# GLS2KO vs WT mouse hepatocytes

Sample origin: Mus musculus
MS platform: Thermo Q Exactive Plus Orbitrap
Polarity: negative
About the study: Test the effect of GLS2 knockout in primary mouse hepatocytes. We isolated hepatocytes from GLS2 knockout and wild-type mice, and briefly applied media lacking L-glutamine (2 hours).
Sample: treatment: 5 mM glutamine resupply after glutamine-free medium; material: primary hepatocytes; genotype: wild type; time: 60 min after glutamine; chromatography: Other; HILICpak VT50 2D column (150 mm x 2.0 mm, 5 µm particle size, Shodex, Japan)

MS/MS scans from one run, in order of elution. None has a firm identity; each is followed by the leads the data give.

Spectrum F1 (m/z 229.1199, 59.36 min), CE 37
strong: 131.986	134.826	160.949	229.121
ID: Ion formula probably C10H17N2O4-. A better scan would help confirm this. Much of the strong signal is not assigned to this ion.

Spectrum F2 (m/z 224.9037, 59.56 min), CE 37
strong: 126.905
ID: Reads as inorganic or metal-containing ion.

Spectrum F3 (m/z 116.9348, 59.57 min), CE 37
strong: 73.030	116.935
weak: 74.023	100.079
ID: Ion formula probably C3H2Br-.

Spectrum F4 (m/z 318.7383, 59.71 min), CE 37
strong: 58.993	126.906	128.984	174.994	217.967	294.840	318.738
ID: Reads as inorganic or metal-containing ion.
